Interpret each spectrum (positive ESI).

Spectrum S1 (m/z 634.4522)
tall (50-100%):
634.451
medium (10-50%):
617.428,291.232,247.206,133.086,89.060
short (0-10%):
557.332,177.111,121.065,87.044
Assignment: Tentatively Nonoxynol-9, CCCCCCCCCc1ccc(OCCOCCOCCOCCOCCOCCOCCOCCOCCO)cc1 (C33H60O10, [M+NH4]+). tR 6.4 min.
Peak assignments: 634.451: precursor | 617.428: C33H61O10+ | 291.232: C19H31O2+ | 247.206: C17H27O+ | 121.065: C8H9O+ | 89.060: C4H9O2+ | 87.044: C4H7O2+
Possible structures for C33H60O10 [M+NH4]+ (probability): Nonoxynol-9, CCCCCCCCCc1ccc(OCCOCCOCCOCCOCCOCCOCCOCCOCCO)cc1, p=0.67 | CCC(C)CC(C)(CC)c1ccc(OCCOCCOCCOCCOCCOCCOCCOCCOCCO)cc1, p=0.05 | CCC(C)CCC(CC)c1ccc(OCCOCCOCCOCCOCCOCCOCCOCCOCCO)cc1, p=0.05 | CCCCCCC(C)(C)c1ccc(OCCOCCOCCOCCOCCOCCOCCOCCOCCO)cc1, p=0.03 | other, p=0.20

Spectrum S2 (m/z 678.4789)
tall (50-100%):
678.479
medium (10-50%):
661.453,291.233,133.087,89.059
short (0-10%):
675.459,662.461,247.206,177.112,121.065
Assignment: Tentatively CCCCCCCCCc1ccc(OCCOCCOCCOCCOCCOCCOCCOCCOCCOCCO)cc1 or a related isomer (C35H64O11, [M+NH4]+). tR 6.4 min.
Peak assignments: 678.479: precursor | 661.453: C35H65O11+ | 291.233: C19H31O2+ | 247.206: C17H27O+ | 121.065: C8H9O+ | 89.059: C4H9O2+
Possible structures for C35H64O11 [M+NH4]+ (probability): CCCCCCCCCc1ccc(OCCOCCOCCOCCOCCOCCOCCOCCOCCOCCO)cc1, p=0.27 | CCCCCCC(C)(C)c1ccc(OCCOCCOCCOCCOCCOCCOCCOCCOCCOCCO)cc1, p=0.16 | CC(C)CC(C)CC(C)c1ccc(OCCOCCOCCOCCOCCOCCOCCOCCOCCOCCO)cc1, p=0.04 | other, p=0.53

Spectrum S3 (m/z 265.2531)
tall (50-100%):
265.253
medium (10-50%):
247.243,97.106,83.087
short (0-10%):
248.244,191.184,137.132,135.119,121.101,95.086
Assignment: Composition C18H33O+; not identified further. This scan alone may not settle the call. tR 6.4 min.

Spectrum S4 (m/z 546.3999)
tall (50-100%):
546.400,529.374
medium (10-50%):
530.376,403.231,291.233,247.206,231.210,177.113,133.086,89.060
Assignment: Tentatively CCCCCCCCCc1ccc(OCCOCCOCCOCCOCCOCCOCCO)cc1 or a related isomer (C29H52O8, [M+NH4]+). tR 6.4 min.
Peak assignments: 546.400: precursor | 529.374: C29H53O8+ | 403.231: C20H35O8+ | 247.206: C17H27O+ | 231.210: C17H27+
Possible structures for C29H52O8 [M+NH4]+ (probability): CCCCCCC(C)(C)c1ccc(OCCOCCOCCOCCOCCOCCOCCO)cc1, p=0.21 | CCCCCCCCCc1ccc(OCCOCCOCCOCCOCCOCCOCCO)cc1, p=0.12 | other, p=0.67

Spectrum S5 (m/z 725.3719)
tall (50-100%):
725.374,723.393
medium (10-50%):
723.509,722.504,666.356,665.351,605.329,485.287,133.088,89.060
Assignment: Tentative composition C35H58NaO14+. This scan alone may not settle the call. tR 6.5 min.

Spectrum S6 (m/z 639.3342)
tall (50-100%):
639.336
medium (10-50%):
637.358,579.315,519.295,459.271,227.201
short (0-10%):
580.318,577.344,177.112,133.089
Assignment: Tentative composition C31H52NaO12+. This scan alone may not settle the call. tR 6.5 min.
Peak assignments: 639.336: precursor | 519.295: C29H43O8+ | 459.271: C25H40NaO6+ | 227.201: C14H27O2+

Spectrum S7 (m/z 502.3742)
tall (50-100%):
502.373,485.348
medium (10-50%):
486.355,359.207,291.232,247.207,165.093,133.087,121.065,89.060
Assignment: Ion C27H52NO7+, likely [M+NH4]+ of C27H48O7; structure open. tR 6.4 min.
Peak assignments: 502.373: precursor | 485.348: C27H49O7+ | 359.207: C18H31O7+ | 247.207: C17H27O+ | 121.065: C8H9O+
Possible structures for C27H48O7 [M+NH4]+ (probability): CCCCCCC(C)(C)c1ccc(OCCOCCOCCOCCOCCOCCO)cc1, p=0.50 | other, p=0.50

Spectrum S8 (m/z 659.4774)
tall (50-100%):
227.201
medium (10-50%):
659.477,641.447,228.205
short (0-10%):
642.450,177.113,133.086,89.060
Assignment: Low-mass fragments fit 89.060 C4H9O2+. tR 6.2 min.

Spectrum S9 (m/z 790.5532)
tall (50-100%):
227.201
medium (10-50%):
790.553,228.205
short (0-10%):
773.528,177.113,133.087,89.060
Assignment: [M+NH4]+ of C38H76O15; probably CCCCCCCCCCCC(=O)OCCOCCOCCOCCOCCOCCOCCOCCOCCOCCOCCOCCOCCO or a near isomer. Likely class: Fatty Acyls. tR 6.2 min.
Peak assignments: 790.553: precursor | 773.528: C38H77O15+ | 227.201: C14H27O2+ | 89.060: C4H9O2+
Possible structures for C38H76O15 [M+NH4]+ (probability): CCCCCCCCCCCC(=O)OCCOCCOCCOCCOCCOCCOCCOCCOCCOCCOCCOCCOCCO, p=0.74 | other, p=0.26

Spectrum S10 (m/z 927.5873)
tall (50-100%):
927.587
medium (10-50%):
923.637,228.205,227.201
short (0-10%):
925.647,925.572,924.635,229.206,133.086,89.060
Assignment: Tentative composition C44H88NaO18+. This scan alone may not settle the call. tR 6.2 min.

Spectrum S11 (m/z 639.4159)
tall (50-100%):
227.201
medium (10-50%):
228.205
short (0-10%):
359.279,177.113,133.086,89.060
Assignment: Low-mass fragments fit 89.060 C4H9O2+. tR 6.2 min.

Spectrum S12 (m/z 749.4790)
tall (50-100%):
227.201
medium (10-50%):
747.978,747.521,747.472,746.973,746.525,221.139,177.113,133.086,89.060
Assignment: Low-mass fragments fit 89.060 C4H9O2+. tR 6.2 min.

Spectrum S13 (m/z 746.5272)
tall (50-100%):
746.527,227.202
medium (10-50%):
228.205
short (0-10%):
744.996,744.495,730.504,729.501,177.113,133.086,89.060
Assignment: Tentative composition C36H76NO14+. This scan alone may not settle the call. tR 6.2 min.

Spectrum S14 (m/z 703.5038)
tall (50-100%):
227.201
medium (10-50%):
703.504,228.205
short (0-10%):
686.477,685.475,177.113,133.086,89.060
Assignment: Ion C34H72NO13+, likely [M+NH4]+ of C34H68O13; structure open. What was isolated is the M+1 isotope of that ion. tR 6.2 min.

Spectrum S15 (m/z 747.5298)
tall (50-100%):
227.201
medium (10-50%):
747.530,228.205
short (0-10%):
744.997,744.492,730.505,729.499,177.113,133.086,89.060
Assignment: Ion C36H76NO14+, likely [M+NH4]+ of C36H72O14; structure open. What was isolated is the M+1 isotope of that ion. tR 6.2 min.

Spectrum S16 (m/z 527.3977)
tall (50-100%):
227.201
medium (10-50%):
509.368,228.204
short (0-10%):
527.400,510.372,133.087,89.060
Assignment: Tentative composition C26H56NO9+. What was isolated is the M+1 isotope of that ion. tR 6.3 min.

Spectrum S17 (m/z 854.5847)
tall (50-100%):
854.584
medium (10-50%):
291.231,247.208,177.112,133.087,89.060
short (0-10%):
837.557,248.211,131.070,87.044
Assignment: Tentatively CCCCCCCCCc1ccc(OCCOCCOCCOCCOCCOCCOCCOCCOCCOCCOCCOCCOCCOCCO)cc1 or a related isomer (C43H80O15, [M+NH4]+). tR 6.3 min.
Peak assignments: 854.584: precursor | 837.557: C43H81O15+ | 291.231: C19H31O2+ | 131.070: C6H11O3+ | 89.060: C4H9O2+ | 87.044: C4H7O2+
Possible structures for C43H80O15 [M+NH4]+ (probability): CCCCCCCCCc1ccc(OCCOCCOCCOCCOCCOCCOCCOCCOCCOCCOCCOCCOCCOCCO)cc1, p=0.41 | CCCCCCC(C)(C)c1ccc(OCCOCCOCCOCCOCCOCCOCCOCCOCCOCCOCCOCCOCCOCCO)cc1, p=0.19 | other, p=0.40

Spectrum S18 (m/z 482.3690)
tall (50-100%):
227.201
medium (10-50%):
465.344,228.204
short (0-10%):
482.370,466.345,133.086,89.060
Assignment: [M+NH4]+ of C24H48O8; probably CCCCCCCCCCCC(=O)OCCOCCOCCOCCOCCOCCO or a near isomer. Likely class: Fatty Acyls. tR 6.3 min.
Peak assignments: 482.370: precursor | 465.344: C24H49O8+ | 227.201: C14H27O2+
Possible structures for C24H48O8 [M+NH4]+ (probability): CCCCCCCCCCCC(=O)OCCOCCOCCOCCOCCOCCO, p=0.77 | other, p=0.23

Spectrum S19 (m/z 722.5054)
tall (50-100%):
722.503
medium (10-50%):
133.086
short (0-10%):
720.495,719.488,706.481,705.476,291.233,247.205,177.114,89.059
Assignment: Tentative composition C37H72NO12+. tR 6.4 min.
Peak assignments: 722.503: precursor | 705.476: C37H69O12+ | 247.205: C17H27O+ | 89.059: C4H9O2+

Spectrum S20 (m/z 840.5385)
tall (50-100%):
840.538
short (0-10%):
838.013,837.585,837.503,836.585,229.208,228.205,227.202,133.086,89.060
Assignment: Low-mass fragments fit 89.060 C4H9O2+. tR 6.2 min.

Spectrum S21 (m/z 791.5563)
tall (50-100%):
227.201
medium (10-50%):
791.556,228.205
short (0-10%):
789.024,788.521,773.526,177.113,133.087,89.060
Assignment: Tentatively CCCCCCCCCCCC(=O)OCCOCCOCCOCCOCCOCCOCCOCCOCCOCCOCCOCCOCCO or a related isomer (C38H76O15, [M+NH4]+). What was isolated is the M+1 isotope of that ion. tR 6.2 min.

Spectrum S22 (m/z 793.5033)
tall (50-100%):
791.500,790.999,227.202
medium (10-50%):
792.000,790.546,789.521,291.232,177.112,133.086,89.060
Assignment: Low-mass fragments fit 89.060 C4H9O2+. tR 6.2 min.

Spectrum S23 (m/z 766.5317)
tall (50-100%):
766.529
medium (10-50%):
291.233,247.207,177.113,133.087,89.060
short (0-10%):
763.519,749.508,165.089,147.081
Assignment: Tentative composition C39H76NO13+. tR 6.4 min.
Peak assignments: 766.529: precursor | 291.233: C19H31O2+ | 247.207: C17H27O+ | 89.060: C4H9O2+

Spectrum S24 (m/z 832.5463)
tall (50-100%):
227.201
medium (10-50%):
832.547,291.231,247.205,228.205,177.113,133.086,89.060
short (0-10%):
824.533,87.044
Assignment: Low-mass fragments fit 89.060 C4H9O2+, 87.044 C4H7O2+. tR 6.2 min.

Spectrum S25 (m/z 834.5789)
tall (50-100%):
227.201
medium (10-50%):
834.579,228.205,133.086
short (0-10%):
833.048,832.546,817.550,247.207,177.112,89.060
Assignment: [M+NH4]+ of C40H80O16; probably CCCCCCCCCCCC(=O)OCCOCCOCCOCCOCCOCCOCCOCCOCCOCCOCCOCCOCCOCCO or a near isomer. Likely class: Fatty Acyls. tR 6.2 min.
Peak assignments: 834.579: precursor | 227.201: C14H27O2+ | 89.060: C4H9O2+
Possible structures for C40H80O16 [M+NH4]+ (probability): CCCCCCCCCCCC(=O)OCCOCCOCCOCCOCCOCCOCCOCCOCCOCCOCCOCCOCCOCCO, p=0.76 | other, p=0.24

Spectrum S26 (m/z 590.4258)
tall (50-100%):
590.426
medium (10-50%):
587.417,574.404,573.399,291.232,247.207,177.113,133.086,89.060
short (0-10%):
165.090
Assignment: Tentatively CCCCCCCCCc1ccc(OCCOCCOCCOCCOCCOCCOCCOCCO)cc1 or a related isomer (C31H56O9, [M+NH4]+). tR 6.4 min.
Peak assignments: 590.426: precursor | 573.399: C31H57O9+ | 291.232: C19H31O2+ | 247.207: C17H27O+ | 165.090: C10H13O2+
Possible structures for C31H56O9 [M+NH4]+ (probability): CCCCCCC(C)(C)c1ccc(OCCOCCOCCOCCOCCOCCOCCOCCO)cc1, p=0.19 | CCCCCCCCCc1ccc(OCCOCCOCCOCCOCCOCCOCCOCCO)cc1, p=0.18 | other, p=0.63

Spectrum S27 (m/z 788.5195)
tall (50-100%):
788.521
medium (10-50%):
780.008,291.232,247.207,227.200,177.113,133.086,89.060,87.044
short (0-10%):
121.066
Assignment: Low-mass fragments fit 121.066 C8H9O+, 89.060 C4H9O2+, 87.044 C4H7O2+. tR 6.2 min.

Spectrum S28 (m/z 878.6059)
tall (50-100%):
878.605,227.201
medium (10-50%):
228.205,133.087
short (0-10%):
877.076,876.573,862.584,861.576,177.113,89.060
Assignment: [M+NH4]+ of C42H84O17; probably CCCCCCCCCCCC(=O)OCCOCCOCCOCCOCCOCCOCCOCCOCCOCCOCCOCCOCCOCCOCCO or a near isomer. Likely class: Fatty Acyls. tR 6.2 min.
Peak assignments: 878.605: precursor | 227.201: C14H27O2+ | 89.060: C4H9O2+
Possible structures for C42H84O17 [M+NH4]+ (probability): CCCCCCCCCCCC(=O)OCCOCCOCCOCCOCCOCCOCCOCCOCCOCCOCCOCCOCCOCCOCCO, p=0.76 | other, p=0.24

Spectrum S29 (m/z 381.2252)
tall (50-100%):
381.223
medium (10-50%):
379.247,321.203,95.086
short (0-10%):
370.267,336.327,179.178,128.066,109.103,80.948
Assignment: Composition C19H34NaO6+; not identified further. This scan alone may not settle the call. tR 6.5 min.

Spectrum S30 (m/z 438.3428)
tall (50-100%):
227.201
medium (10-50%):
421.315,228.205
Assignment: [M+NH4]+ of C22H44O7; probably CCCCCCCCCCCC(=O)OCCOCCOCCOCCOCCO or a near isomer. Likely class: Fatty Acyls. tR 6.3 min.
Peak assignments: 421.315: C22H45O7+ | 227.201: C14H27O2+
Possible structures for C22H44O7 [M+NH4]+ (probability): CCCCCCCCCCCC(=O)OCCOCCOCCOCCOCCO, p=0.75 | other, p=0.25

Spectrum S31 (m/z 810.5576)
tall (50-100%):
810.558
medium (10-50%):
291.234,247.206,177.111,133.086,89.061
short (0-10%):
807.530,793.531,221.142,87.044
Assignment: Tentative composition C41H80NO14+. This scan alone may not settle the call. tR 6.4 min.
Peak assignments: 810.558: precursor | 793.531: C41H77O14+ | 247.206: C17H27O+ | 221.142: C13H19NO2+• | 87.044: C4H7O2+

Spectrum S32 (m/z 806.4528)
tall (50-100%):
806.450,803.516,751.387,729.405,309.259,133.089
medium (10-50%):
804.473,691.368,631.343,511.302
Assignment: Tentative composition C39H68NO16+. This scan alone may not settle the call. tR 6.5 min.
Peak assignments: 806.450: precursor | 729.405: C37H61O14+ | 691.368: C37H55O12+

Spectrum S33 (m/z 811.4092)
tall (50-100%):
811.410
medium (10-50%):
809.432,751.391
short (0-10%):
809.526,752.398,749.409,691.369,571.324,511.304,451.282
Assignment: Tentative composition C39H64NaO16+. This scan alone may not settle the call. tR 6.5 min.
Peak assignments: 811.410: precursor | 751.391: C39H59O14+ | 749.409: C38H62NaO13+ | 571.324: C31H48NaO8+ | 511.304: C29H44NaO6+ | 451.282: C27H40NaO4+

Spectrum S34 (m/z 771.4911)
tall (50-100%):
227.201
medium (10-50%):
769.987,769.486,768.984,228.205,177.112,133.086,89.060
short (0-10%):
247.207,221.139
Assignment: Low-mass fragments fit 89.060 C4H9O2+. tR 6.2 min.

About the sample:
Species: Homo sapiens
Instrument: maXis
Study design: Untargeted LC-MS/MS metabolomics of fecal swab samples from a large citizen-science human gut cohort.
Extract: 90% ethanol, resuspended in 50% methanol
Material: feces
Project: AmericanGut3K dataset
